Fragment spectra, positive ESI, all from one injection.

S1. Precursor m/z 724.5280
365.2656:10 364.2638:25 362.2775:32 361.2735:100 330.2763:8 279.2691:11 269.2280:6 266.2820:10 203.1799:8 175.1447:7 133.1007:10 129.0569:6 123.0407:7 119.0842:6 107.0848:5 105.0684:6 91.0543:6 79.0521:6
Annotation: Ion C41H75NO7P+, likely [M+H]+ of C41H74NO7P; structure open. (p = 0.97). RT 9.6 min.
Peak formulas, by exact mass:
91.0543 C7H7+
107.0848 C8H11+
133.1007 C10H13+
203.1799 C15H23+
279.2691 C19H35O+
361.2735 C23H37O3+
364.2638 C25H34NO+

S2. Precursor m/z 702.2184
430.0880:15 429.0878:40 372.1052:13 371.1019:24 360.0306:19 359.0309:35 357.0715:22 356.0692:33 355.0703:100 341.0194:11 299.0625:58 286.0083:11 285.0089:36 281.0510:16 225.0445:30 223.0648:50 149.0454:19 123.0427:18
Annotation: By mass alone: 149.0454 C6H5N4O+. Formula: undetermined. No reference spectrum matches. RT 9.3 min.

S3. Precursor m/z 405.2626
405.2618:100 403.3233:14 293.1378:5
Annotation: Tentative composition C22H38NaO5+. This scan alone may not settle the call. RT 8.0 min.

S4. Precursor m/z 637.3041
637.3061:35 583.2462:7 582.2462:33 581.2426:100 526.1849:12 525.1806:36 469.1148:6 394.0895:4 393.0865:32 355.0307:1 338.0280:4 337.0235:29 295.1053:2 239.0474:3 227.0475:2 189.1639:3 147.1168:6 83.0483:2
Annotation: Tentative composition C33H51O8P2+. (p = 0.58). RT 8.1 min.
Candidates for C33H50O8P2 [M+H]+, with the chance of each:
0.47 CC(C)(C)c1ccc(OP2(=O)OCC3(CO2)COP(=O)(Oc2ccc(C(C)(C)C)cc2C(C)(C)C)OC3)c(C(C)(C)C)c1
0.53 not listed
Peak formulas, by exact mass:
147.1168 C11H15+
337.0235 C11H15O8P2+
393.0865 C15H23O8P2+
525.1806 C25H35O8P2+
581.2426 C29H43O8P2+ (C4H8 lost)
637.3061 precursor

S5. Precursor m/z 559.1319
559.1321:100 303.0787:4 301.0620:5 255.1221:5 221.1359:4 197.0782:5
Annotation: Reads as siloxane background ion. This scan alone may not settle the call. (p = 0.93). RT 8.3 min.

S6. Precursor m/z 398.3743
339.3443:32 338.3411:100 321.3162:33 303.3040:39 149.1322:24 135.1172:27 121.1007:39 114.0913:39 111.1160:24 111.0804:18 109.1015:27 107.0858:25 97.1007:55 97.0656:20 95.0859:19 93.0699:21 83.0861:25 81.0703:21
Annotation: By mass alone: 149.1322 C11H17+, 135.1172 C10H15+, 121.1007 C9H13+, 114.0913 C6H12NO+, 111.0804 C7H11O+, 109.1015 C8H13+, 107.0858 C8H11+, 97.1007 C7H13+, 95.0859 C7H11+, 93.0699 C7H9+, 83.0861 C6H11+, 81.0703 C6H9+. Candidate ion formulas, none certain: C23H48N3O2+ (79% of fragment height). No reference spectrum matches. RT 9.1 min.

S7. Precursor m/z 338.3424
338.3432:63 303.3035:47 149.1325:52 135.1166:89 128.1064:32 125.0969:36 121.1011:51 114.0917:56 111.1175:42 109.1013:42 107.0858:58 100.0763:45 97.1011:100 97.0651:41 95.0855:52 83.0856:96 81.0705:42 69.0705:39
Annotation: Ion C22H44NO+, likely [M+H]+ of C22H43NO; structure open. (p = 0.96). RT 9.1 min.
Peak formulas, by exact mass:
69.0705 C5H9+
81.0705 C6H9+
83.0856 C6H11+
95.0855 C7H11+
97.0651 C6H9O+
97.1011 C7H13+
100.0763 C5H10NO+
107.0858 C8H11+
109.1013 C8H13+
111.1175 C8H15+
114.0917 C6H12NO+
121.1011 C9H13+
125.0969 C8H13O+
128.1064 C7H14NO+
135.1166 C10H15+
149.1325 C11H17+
338.3432 precursor

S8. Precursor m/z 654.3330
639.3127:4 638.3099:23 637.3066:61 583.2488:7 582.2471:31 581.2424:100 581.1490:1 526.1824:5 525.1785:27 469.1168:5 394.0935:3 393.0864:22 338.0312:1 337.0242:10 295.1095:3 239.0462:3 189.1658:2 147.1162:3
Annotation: Tentative composition C33H54NO8P2+. This spectrum alone may not be enough to confirm it. (p = 0.62). RT 8.1 min.
Candidates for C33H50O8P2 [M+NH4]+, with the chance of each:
0.30 CC(C)(C)c1ccc(OP2(=O)OCC3(CO2)COP(=O)(Oc2ccc(C(C)(C)C)cc2C(C)(C)C)OC3)c(C(C)(C)C)c1
0.70 not listed
Peak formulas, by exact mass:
337.0242 C11H15O8P2+
393.0864 C15H23O8P2+
469.1168 C21H27O8P2+
525.1785 C25H35O8P2+
581.2424 C29H43O8P2+ (C4H11N lost)
637.3066 C33H51O8P2+ (NH3 lost)

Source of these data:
Organism or sample type: Homo sapiens
Acquired on: maXis
Study design: Human urine from 10 individuals was aliquoted in biological triplicates and stored under five different conditions. The study compares how storage method affects the urine metabolome.
Treatment: shipping simulation
Material: urine
Data set: Urine Storage Study 5.16.22
Tags: Human, Urine, Metabolomics, Storage Study
